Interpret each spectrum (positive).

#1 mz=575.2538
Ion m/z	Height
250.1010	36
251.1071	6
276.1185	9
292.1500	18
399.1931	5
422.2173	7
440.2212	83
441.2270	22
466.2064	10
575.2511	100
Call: Likely para-Hydroxyatorvastatin, CC(C)c1c(C(=O)Nc2ccc(O)cc2)c(-c2ccccc2)c(-c2ccc(F)cc2)n1CCC(O)CC(O)CC(=O)O or a close isomer (C33H35FN2O6, [M+H]+). Likely class: Pyrroles. Retention time: 4.4 min.
Structure candidates for C33H35FN2O6 [M+H]+, most likely first: 0.43 para-Hydroxyatorvastatin, CC(C)c1c(C(=O)Nc2ccc(O)cc2)c(-c2ccccc2)c(-c2ccc(F)cc2)n1CCC(O)CC(O)CC(=O)O; 0.12 ortho-Hydroxyatorvastatin, CC(C)c1c(C(=O)Nc2ccccc2O)c(-c2ccccc2)c(-c2ccc(F)cc2)n1CCC(O)CC(O)CC(=O)O; 0.45 something else
Annotated peaks: m/z 250.1010 C17H13FN+; m/z 276.1185 C19H15FN+; m/z 292.1500 C20H19FN+; m/z 575.2511 C33H36FN2O6+ precursor

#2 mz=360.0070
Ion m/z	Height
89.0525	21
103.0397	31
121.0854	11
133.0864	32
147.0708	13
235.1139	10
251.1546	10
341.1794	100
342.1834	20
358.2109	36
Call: By mass alone: 133.0864 C6H13O3+, 121.0854 C5H13O3+, 103.0397 C4H7O3+. Commonly read as 133.0864 (polyethylene glycol unit), though other structures fit. Retention time: 2.4 min.

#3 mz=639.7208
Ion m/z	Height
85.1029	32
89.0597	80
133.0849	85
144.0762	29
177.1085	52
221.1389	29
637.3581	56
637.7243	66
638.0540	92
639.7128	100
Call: By mass alone: 144.0762 C5H10N3O2+, 89.0597 C4H9O2+. Commonly read as 89.0597 (polyethylene glycol unit), though other structures fit. Retention time: 6.1 min.

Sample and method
Source: Homo sapiens
Mass spectrometer: maXis impact HD
Study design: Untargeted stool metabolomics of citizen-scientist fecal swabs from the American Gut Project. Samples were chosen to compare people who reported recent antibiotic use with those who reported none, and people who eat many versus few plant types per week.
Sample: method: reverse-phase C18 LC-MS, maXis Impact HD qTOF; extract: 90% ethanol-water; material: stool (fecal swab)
Project: American Gut Phase 1 - Metabolomics
